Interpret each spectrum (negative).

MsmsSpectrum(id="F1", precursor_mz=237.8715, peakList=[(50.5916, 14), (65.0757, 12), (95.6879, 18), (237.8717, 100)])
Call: Likely inorganic or metal-containing ion. This scan alone may not settle the call. Confidence 0.78. RT = 2.1 min Energy setting: 30.

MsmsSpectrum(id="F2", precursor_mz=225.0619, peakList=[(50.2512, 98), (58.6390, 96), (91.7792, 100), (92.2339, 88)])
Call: Ion formula C7H13O8-; adduct and structure open. This scan alone may not settle the call. Some main peaks are unassigned, so the spectrum may be mixed. RT = 2.2 min Energy setting: 30.

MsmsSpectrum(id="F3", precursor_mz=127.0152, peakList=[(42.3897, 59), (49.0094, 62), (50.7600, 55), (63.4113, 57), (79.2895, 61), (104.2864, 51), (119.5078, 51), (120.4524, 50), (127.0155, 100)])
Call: Ion formula C4H3N2O3-; adduct and structure open. This scan alone may not settle the call. Some main peaks are unassigned, so the spectrum may be mixed. RT = 2.2 min Energy setting: 30.

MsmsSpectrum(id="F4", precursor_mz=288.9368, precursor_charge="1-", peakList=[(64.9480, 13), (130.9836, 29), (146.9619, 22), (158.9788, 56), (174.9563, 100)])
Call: Likely inorganic or metal-containing ion. Confidence 0.80. RT = 2.1 min Energy setting: 30.

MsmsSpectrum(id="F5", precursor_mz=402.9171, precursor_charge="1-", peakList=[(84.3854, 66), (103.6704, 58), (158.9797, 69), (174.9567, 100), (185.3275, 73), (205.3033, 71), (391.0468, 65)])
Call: Likely inorganic or metal-containing ion. This scan alone may not settle the call. Confidence 0.78. RT = 2.1 min Energy setting: 30.

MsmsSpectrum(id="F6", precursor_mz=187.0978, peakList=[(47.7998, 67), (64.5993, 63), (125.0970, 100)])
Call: Ion formula C9H15O4-; adduct and structure open. This scan alone may not settle the call. Some main peaks are unassigned, so the spectrum may be mixed. The spectrum may be mixed. RT = 2.1 min Energy setting: 30.

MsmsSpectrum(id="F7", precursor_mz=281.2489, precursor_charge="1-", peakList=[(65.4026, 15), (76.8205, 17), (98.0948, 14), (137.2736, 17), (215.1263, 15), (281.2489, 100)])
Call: Ion formula C18H33O2-; adduct and structure open. This scan alone may not settle the call. RT = 2.2 min Energy setting: 30.

MsmsSpectrum(id="F8", precursor_mz=169.0144, precursor_charge="1-", peakList=[(61.4640, 18), (95.5817, 21), (114.6614, 18), (125.0246, 100, "C6H5O3- loss of CO2"), (149.6426, 17), (169.0148, 51, "precursor")])
Call: C7H5O5-; most likely C7H6O5 as [M-H]-. No structure assigned. This scan alone may not settle the call. Confidence 0.89. RT = 2.1 min Energy setting: 30.
Candidates for C7H6O5 [M-H]-, with the chance of each: Phloroglucinol carboxylic acid, O=C(O)c1c(O)cc(O)cc1O 30%; Gallic acid, O=C(O)c1cc(O)c(O)c(O)c1 9%; none of these 61%

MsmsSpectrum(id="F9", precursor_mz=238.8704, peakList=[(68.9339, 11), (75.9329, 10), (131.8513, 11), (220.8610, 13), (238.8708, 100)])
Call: Likely inorganic or metal-containing ion. Confidence 0.65. RT = 2.1 min Energy setting: 30.

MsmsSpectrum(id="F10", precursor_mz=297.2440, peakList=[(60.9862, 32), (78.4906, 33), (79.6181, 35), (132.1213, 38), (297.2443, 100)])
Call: Ion formula C18H33O3-; adduct and structure open. This scan alone may not settle the call. Some main peaks are unassigned, so the spectrum may be mixed. RT = 2.1 min Energy setting: 30.

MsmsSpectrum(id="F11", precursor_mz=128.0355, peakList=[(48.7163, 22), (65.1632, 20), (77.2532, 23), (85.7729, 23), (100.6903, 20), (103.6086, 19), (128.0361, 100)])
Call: Tentative composition C5H6NO3-. This scan alone may not settle the call. Some main peaks are unassigned, so the spectrum may be mixed. RT = 2.1 min Energy setting: 30.

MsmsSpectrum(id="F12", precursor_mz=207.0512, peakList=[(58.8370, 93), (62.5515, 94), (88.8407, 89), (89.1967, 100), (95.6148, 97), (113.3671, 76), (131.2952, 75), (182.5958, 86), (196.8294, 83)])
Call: Ion formula C7H11O7-; adduct and structure open. This scan alone may not settle the call. Some main peaks are unassigned, so the spectrum may be mixed. RT = 2.1 min Energy setting: 30.

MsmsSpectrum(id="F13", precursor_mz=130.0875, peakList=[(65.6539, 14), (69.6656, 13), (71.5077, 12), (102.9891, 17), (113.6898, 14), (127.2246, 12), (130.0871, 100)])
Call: Ion formula C6H12NO2-; adduct and structure open. This scan alone may not settle the call. RT = 2.2 min Energy setting: 30.

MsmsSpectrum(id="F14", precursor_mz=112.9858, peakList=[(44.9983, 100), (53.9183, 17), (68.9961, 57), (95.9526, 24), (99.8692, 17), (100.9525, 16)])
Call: Tentative composition C2F3O2-. Some main peaks are unassigned, so the spectrum may be mixed. RT = 2.2 min Energy setting: 30.

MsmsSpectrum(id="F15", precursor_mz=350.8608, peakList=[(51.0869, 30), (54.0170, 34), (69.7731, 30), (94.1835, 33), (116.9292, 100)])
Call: Likely inorganic or metal-containing ion. This scan alone may not settle the call. Confidence 0.78. RT = 2.2 min Energy setting: 30.

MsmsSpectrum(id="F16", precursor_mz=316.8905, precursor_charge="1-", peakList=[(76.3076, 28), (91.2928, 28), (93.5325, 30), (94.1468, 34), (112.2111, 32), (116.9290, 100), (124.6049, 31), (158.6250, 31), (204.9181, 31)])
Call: Likely inorganic or metal-containing ion. This scan alone may not settle the call. Confidence 0.78. RT = 2.1 min Energy setting: 30.

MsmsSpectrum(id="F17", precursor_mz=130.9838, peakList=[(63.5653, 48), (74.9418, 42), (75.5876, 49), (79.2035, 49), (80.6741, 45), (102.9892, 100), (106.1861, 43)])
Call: Reads as magnesium adduct ion (MgC2H3O5-). This scan alone may not settle the call. Confidence 0.78. RT = 2.2 min Energy setting: 30.

MsmsSpectrum(id="F18", precursor_mz=201.0407, precursor_charge="1-", peakList=[(98.3111, 36), (111.0092, 75, "C5H3O3- loss of C3H6O3"), (201.0407, 100, "precursor")])
Call: Tentative composition C8H9O6-. This scan alone may not settle the call. Confidence 0.89. RT = 2.1 min Energy setting: 30.
Candidates for C8H10O6 [M-H]-, with the chance of each: Ethyl aconitate, CCOC(=O)C=C(CC(=O)O)C(=O)O 11%; 2,2-bis(methoxycarbonyl)cyclopropane-1-carboxylic acid, COC(=O)C1(C(=O)OC)CC1C(=O)O 3%; 2-(1,2-dihydroxypropyl)-1,3-dioxepine-4,7-dione, CC(O)C(O)C1OC(=O)C=CC(=O)O1 3%; none of these 83%

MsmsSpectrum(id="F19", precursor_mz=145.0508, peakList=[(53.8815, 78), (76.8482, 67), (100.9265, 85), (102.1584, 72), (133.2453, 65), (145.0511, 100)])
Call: Ion formula C6H9O4-; adduct and structure open. This scan alone may not settle the call. Some main peaks are unassigned, so the spectrum may be mixed. RT = 2.2 min Energy setting: 30.

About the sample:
Instrument: Thermo Orbitrap Exploris 120
Strain: isolate ER1
Treatment: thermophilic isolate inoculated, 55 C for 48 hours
Method: negative ion mode
Material: sterilized milk culture
Group: thermophile
Sample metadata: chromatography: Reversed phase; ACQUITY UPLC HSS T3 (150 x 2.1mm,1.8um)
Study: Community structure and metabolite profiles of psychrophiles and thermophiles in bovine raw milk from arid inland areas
